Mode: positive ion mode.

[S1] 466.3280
[71.0861,83] = C5H11+
[84.0805,64] = C5H10N+
[86.0964,52] = C5H12N+
[163.0022,60]
[184.0735,999] = C5H15NO4P+
[203.1166,51]
[294.3153,789] = C20H40N+
[312.3254,406] = C20H42NO+
[328.7995,56]
[448.3226,74]
[466.3266,240] = precursor
ID: Likely formula C23H48NO6P ([M+H]+, ion C23H49NO6P+). Likely class: Glycerophospholipids. Estimated probability 0.94. It comes off at 7.0 min.

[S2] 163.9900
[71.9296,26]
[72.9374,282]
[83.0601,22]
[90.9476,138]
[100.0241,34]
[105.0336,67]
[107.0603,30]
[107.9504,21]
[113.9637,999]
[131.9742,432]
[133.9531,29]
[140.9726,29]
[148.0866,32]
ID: Likely inorganic or metal-containing ion. Estimated probability 0.80. It comes off at 7.1 min.

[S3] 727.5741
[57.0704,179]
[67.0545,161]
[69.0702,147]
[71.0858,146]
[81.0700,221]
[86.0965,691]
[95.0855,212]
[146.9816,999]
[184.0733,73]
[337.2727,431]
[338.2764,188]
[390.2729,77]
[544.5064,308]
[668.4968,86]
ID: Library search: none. Candidate ion formulas, none certain: C39H81N2NaO6P+ (score 0.10, explains 92%). Fragments with one fitting formula: 95.0855 C7H11+, 86.0965 C5H12N+, 81.0700 C6H9+, 71.0858 C5H11+, 69.0702 C5H9+, 67.0545 C5H7+, 57.0704 C4H9+. It comes off at 7.1 min.

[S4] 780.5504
[57.0703,57] = C4H9+
[67.0546,74] = C5H7+
[69.0701,37]
[71.0732,37]
[71.0857,46] = C5H11+
[81.0700,110] = C6H9+
[83.0855,37]
[85.1013,37]
[86.0965,405] = C5H12N+
[95.0855,108] = C7H11+
[109.1009,44] = C8H13+
[146.9817,999] = C2H5NaO4P+
[575.5051,31]
[597.4853,120]
ID: Likely formula C42H80NO8P ([M+Na]+, ion C42H80NNaO8P+). Likely class: Glycerophospholipids. Estimated probability 0.89. It comes off at 7.2 min.

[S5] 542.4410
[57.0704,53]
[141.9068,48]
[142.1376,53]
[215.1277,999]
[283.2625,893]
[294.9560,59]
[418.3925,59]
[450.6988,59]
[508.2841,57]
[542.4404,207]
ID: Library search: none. Candidate ion formulas, none certain: C31H60NO6+ (score 0.80, explains 61%). Assuming C31H60NO6+: fragment formulas: 283.2625 C18H35O2+, 215.1277 C11H19O4+, 57.0704 C4H9+. It comes off at 7.3 min.

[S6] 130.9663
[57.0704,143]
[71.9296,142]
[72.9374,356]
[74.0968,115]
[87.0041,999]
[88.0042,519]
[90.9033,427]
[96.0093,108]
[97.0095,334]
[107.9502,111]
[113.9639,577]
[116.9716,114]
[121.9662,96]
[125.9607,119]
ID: Likely inorganic or metal-containing ion. Estimated probability 0.80. It comes off at 7.3 min.

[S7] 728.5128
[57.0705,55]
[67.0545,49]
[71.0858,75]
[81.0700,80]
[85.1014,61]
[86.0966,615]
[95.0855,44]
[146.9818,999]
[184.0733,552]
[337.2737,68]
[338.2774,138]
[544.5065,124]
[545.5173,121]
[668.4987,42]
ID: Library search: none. No formula scored well. Fragments with one fitting formula: 86.0966 C5H12N+, 85.1014 C6H13+, 81.0700 C6H9+, 71.0858 C5H11+. It comes off at 7.3 min.

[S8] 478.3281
[57.0703,47] = C4H9+
[71.0734,62]
[71.0857,32]
[81.0699,33]
[86.0965,999] = C5H12N+
[124.9996,232] = C2H6O4P+
[163.0157,325] = C5H8O4P+
[181.0259,39]
[184.0730,64] = C5H15NO4P+
[232.1797,33]
[302.7126,38]
[419.2565,152] = C21H40O6P+ (loss of C3H9N)
[458.2023,35]
[478.3291,989] = precursor
ID: Likely the lipid LPC 16:0 (C24H50NO7P, [M+H-H2O]+). Estimated probability 0.80. It comes off at 7.5 min.

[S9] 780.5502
[57.0703,64] = C4H9+
[67.0546,73] = C5H7+
[69.0701,34]
[71.0732,34]
[71.0858,58] = C5H11+
[81.0701,100] = C6H9+
[83.0857,35]
[85.1013,32]
[86.0965,444] = C5H12N+
[95.0855,112] = C7H11+
[109.1011,46] = C8H13+
[146.9817,999] = C2H5NaO4P+
[575.5040,38]
[597.4857,109]
ID: Likely formula C42H80NO8P ([M+Na]+, ion C42H80NNaO8P+). Likely class: Glycerophospholipids. Estimated probability 0.82. It comes off at 7.7 min.

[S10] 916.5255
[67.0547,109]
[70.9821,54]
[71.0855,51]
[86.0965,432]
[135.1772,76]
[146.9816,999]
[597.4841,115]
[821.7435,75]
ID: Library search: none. No formula scored well. Fragments with one fitting formula: 86.0965 C5H12N+, 71.0855 C5H11+, 67.0547 C5H7+. It comes off at 7.7 min.

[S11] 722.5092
[81.0697,31]
[86.0967,57] = C5H12N+
[107.0863,32]
[120.9661,146]
[124.9998,44]
[146.9818,43] = C2H5NaO4P+
[156.9209,28]
[164.0081,63] = C2H8NNaO4P+
[177.8114,27]
[184.0734,999]
[185.0764,156]
[215.1212,27]
[238.1092,29]
[662.8170,29]
ID: Tentative composition C39H74NNaO7P+. Likely class: Glycerophospholipids. Estimated probability 0.84. It comes off at 7.8 min.

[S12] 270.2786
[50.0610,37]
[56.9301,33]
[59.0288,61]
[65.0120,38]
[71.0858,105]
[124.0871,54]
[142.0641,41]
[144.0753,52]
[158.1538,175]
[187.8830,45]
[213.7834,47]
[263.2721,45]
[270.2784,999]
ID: Tentative composition C17H36NO+. It comes off at 7.9 min.

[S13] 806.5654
[67.0546,106] = C5H7+
[69.0701,41] = C5H9+
[71.0733,32]
[81.0700,121] = C6H9+
[83.0858,29]
[86.0965,582] = C5H12N+
[93.0699,41] = C7H9+
[95.0855,107] = C7H11+
[109.1010,84] = C8H13+
[124.9995,29]
[146.9816,999] = C2H5NaO4P+
[184.0734,552]
[623.5025,103]
[685.1423,25]
ID: Likely formula C44H82NO8P ([M+Na]+, ion C44H82NNaO8P+). Likely class: Glycerophospholipids. Estimated probability 0.80. It comes off at 7.9 min.

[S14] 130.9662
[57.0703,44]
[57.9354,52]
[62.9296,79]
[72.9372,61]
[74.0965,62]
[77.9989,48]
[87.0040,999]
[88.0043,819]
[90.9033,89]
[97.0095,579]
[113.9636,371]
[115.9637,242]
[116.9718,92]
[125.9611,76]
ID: Likely inorganic or metal-containing ion. This scan alone may not settle the call. Estimated probability 0.78. It comes off at 8.1 min.

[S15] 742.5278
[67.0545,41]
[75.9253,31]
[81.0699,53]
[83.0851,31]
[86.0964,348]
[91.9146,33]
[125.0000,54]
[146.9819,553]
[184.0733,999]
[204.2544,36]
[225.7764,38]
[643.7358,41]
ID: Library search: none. No formula scored well. Fragments with one fitting formula: 86.0964 C5H12N+, 81.0699 C6H9+. It comes off at 8.3 min.

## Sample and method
Species: Homo sapiens
MS platform: Q Exactive
Treatment: baseline (normal sleep)
Extract: ethanol-water (9:1)
Time: visit 1
Method: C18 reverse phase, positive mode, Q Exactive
Material: stool
Dataset: ONR Primary - Stool
